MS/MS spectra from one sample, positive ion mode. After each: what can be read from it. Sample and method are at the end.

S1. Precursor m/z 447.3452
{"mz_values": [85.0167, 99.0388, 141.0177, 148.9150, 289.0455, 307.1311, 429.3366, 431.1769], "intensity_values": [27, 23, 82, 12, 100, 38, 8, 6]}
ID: Best ion formula, uncertain: C28H47O4+. Much of the strong signal is not assigned to this ion. RT 81.2 min.

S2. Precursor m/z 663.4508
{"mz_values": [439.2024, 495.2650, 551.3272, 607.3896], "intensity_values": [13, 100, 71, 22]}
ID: Tentatively Tris(2,4-di-tert-butylphenyl)phosphate, CC(C)(C)c1ccc(OP(=O)(Oc2ccc(C(C)(C)C)cc2C(C)(C)C)Oc2ccc(C(C)(C)C)cc2C(C)(C)C)c(C(C)(C)C)c1 (C42H63O4P, [M+H]+). Likely class: Organic phosphoric acids and derivatives. RT 81.2 min.
Candidates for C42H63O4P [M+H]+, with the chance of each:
  Tris(2,4-di-tert-butylphenyl)phosphate, CC(C)(C)c1ccc(OP(=O)(Oc2ccc(C(C)(C)C)cc2C(C)(C)C)Oc2ccc(C(C)(C)C)cc2C(C)(C)C)c(C(C)(C)C)c1 54%
  tris(3,5-ditert-butylphenyl) phosphate, CC(C)(C)c1cc(OP(=O)(Oc2cc(C(C)(C)C)cc(C(C)(C)C)c2)Oc2cc(C(C)(C)C)cc(C(C)(C)C)c2)cc(C(C)(C)C)c1 4%
  not listed 42%
Assigned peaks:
  m/z 439.2024 C26H32O4P+
  m/z 495.2650 C30H40O4P+
  m/z 551.3272 C34H48O4P+
  m/z 607.3896 C38H56O4P+ (loss of C4H8)

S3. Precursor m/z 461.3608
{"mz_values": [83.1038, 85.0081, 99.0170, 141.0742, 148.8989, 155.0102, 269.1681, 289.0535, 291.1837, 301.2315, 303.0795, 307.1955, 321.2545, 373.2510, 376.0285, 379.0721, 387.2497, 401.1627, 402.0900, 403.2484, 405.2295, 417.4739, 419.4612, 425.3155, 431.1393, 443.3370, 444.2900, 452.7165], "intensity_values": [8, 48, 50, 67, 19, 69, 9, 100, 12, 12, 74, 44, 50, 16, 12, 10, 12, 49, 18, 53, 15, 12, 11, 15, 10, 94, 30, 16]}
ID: Best ion formula, uncertain: C29H49O4+. This scan alone may not settle the call. Much of the strong signal is not assigned to this ion. RT 81.3 min.

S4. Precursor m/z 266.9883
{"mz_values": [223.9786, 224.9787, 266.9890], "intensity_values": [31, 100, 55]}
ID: Reads as inorganic or metal-containing ion. RT 81.5 min.

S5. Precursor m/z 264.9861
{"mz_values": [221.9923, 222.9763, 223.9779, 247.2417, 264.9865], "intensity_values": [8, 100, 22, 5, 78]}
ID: Tentative formulas, best first: C4H11O9P2+, score 0.15. Losses from the precursor: C2H2O to 222.9763. RT 81.5 min.

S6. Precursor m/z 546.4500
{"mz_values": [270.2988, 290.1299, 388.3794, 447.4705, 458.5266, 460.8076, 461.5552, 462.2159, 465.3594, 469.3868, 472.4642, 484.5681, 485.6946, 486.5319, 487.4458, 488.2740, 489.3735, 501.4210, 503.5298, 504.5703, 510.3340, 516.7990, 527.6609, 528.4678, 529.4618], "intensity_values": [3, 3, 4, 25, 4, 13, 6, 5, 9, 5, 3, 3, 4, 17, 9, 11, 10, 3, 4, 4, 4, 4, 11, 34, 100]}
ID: Best ion formula, uncertain: C34H60NO4+. This scan alone may not settle the call. Much of the strong signal is not assigned to this ion. RT 81.6 min.

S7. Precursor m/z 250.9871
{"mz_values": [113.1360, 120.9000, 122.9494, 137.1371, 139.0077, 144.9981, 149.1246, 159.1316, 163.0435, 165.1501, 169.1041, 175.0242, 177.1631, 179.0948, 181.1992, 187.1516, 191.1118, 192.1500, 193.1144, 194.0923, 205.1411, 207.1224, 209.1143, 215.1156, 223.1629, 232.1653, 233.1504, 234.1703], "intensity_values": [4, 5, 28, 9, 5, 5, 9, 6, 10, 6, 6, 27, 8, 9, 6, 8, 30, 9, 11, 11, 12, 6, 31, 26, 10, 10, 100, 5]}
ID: Reads as inorganic or metal-containing ion. This scan alone may not settle the call. RT 81.8 min.

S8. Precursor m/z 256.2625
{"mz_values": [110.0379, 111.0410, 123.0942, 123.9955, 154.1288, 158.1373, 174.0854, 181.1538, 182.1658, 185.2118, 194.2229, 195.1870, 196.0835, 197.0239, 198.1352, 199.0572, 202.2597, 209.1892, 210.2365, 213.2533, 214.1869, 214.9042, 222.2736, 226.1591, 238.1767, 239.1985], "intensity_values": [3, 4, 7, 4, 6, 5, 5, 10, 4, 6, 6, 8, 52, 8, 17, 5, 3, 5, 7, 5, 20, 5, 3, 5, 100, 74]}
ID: Best ion formula, uncertain: C16H34NO+. This scan alone may not settle the call. Much of the strong signal is not assigned to this ion. RT 81.8 min.

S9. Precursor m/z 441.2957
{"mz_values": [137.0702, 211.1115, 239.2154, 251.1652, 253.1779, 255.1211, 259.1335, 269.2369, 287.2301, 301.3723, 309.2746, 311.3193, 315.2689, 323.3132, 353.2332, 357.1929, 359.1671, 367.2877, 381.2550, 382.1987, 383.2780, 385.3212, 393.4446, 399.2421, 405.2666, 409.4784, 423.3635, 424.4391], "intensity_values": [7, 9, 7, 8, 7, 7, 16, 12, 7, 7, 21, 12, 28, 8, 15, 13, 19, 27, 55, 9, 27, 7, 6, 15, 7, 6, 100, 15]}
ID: Best ion formula, uncertain: C26H42NaO4+. This ion alone may not settle the call. RT 81.8 min.

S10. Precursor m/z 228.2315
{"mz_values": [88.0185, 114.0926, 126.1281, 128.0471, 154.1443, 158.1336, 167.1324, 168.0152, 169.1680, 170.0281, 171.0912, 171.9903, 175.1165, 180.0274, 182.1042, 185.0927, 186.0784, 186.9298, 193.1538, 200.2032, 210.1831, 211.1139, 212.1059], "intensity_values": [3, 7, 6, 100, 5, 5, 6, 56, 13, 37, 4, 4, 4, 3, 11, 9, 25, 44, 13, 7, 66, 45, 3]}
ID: Best ion formula, uncertain: C14H30NO+. This scan alone may not settle the call. Much of the strong signal is not assigned to this ion. RT 81.8 min.

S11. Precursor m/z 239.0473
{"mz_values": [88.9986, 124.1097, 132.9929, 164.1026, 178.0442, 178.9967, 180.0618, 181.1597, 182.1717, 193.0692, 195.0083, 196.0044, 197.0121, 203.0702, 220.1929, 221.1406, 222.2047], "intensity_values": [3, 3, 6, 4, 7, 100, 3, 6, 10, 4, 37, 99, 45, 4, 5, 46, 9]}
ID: Reads as inorganic or metal-containing ion. This scan alone may not settle the call. RT 82.0 min.

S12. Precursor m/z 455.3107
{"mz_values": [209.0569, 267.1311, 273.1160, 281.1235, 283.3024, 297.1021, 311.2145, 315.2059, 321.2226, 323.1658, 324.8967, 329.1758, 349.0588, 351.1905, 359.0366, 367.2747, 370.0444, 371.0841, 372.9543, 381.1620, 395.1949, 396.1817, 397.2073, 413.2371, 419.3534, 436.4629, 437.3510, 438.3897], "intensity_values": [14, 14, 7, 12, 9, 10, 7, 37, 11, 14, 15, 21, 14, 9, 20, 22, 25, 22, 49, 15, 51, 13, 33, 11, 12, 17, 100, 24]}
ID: Best ion formula, uncertain: C27H44NaO4+. This ion alone may not settle the call. RT 82.1 min.

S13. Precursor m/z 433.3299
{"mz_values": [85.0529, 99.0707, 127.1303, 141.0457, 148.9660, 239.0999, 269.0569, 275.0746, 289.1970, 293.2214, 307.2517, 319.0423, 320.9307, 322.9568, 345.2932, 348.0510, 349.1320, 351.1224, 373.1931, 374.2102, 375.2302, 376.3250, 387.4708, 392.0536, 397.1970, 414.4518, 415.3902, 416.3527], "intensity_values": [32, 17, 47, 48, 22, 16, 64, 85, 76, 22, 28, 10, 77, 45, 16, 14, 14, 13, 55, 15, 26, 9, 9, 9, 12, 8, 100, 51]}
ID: Best ion formula, uncertain: C27H45O4+. This scan alone may not settle the call. Much of the strong signal is not assigned to this ion. RT 82.1 min.

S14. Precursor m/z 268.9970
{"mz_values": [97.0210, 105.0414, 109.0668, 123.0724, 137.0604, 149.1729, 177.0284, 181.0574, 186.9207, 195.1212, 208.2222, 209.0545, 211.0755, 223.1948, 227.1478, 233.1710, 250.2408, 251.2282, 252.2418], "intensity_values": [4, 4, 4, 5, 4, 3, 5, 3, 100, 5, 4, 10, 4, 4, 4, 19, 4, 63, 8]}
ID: Likely salt cluster ion: C6H9O6Na4+. This scan alone may not settle the call. RT 82.3 min.

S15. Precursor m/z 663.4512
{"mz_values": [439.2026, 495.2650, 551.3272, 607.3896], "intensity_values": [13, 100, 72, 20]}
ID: Tentatively Tris(2,4-di-tert-butylphenyl)phosphate, CC(C)(C)c1ccc(OP(=O)(Oc2ccc(C(C)(C)C)cc2C(C)(C)C)Oc2ccc(C(C)(C)C)cc2C(C)(C)C)c(C(C)(C)C)c1 (C42H63O4P, [M+H]+). RT 82.4 min.
Candidates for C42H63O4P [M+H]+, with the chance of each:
  Tris(2,4-di-tert-butylphenyl)phosphate, CC(C)(C)c1ccc(OP(=O)(Oc2ccc(C(C)(C)C)cc2C(C)(C)C)Oc2ccc(C(C)(C)C)cc2C(C)(C)C)c(C(C)(C)C)c1 54%
  tris(3,5-ditert-butylphenyl) phosphate, CC(C)(C)c1cc(OP(=O)(Oc2cc(C(C)(C)C)cc(C(C)(C)C)c2)Oc2cc(C(C)(C)C)cc(C(C)(C)C)c2)cc(C(C)(C)C)c1 4%
  not listed 42%
Assigned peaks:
  m/z 439.2026 C26H32O4P+
  m/z 495.2650 C30H40O4P+
  m/z 551.3272 C34H48O4P+
  m/z 607.3896 C38H56O4P+ (loss of C4H8)

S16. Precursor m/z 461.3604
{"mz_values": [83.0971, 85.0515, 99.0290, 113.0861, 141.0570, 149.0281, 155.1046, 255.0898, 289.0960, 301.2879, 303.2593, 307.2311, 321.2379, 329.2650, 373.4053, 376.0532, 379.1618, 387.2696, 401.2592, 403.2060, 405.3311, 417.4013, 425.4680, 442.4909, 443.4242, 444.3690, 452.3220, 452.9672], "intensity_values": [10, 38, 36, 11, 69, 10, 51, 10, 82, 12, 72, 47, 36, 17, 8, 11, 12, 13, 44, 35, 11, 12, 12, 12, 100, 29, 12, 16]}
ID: Best ion formula, uncertain: C29H49O4+. This scan alone may not settle the call. Much of the strong signal is not assigned to this ion. RT 82.4 min.

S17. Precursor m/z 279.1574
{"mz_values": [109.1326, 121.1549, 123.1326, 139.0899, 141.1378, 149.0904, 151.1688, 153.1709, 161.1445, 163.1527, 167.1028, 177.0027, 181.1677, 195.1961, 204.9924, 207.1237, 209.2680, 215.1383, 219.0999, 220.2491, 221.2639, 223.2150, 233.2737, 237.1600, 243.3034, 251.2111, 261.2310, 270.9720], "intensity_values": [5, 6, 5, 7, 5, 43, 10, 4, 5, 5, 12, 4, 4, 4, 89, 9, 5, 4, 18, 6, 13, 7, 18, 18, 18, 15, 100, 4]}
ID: The ion is C16H23O4+. This scan alone may not settle the call. Much of the strong signal is not assigned to this ion. RT 82.5 min.

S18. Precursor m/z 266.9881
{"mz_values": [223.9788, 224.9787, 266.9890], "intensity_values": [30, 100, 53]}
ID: Reads as inorganic or metal-containing ion. RT 82.6 min.

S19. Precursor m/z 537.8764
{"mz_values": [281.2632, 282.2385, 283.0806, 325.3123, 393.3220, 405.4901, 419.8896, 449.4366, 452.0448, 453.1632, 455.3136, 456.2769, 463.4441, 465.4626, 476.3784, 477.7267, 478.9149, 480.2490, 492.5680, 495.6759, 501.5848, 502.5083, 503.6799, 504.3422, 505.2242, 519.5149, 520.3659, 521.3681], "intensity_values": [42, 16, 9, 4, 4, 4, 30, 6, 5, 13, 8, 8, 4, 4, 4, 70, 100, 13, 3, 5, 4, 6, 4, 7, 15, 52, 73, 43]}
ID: Reads as inorganic or metal-containing ion. This scan alone may not settle the call. RT 82.6 min.

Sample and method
Organism or sample type: Homo sapiens
Acquired on: LTQ Orbitrap Velos
Study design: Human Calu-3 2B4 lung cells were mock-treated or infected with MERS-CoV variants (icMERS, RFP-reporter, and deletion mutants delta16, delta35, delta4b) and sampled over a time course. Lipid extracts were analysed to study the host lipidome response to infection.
Treatment: MERS-CoV delta16 mutant infection
Time: 18 hours
Material: Calu-3 2B4 cells
Method: lipidomics, positive mode
Data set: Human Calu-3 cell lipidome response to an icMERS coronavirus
Keywords: omics, lipidomics, MERS-CoV, CoronaMassKB
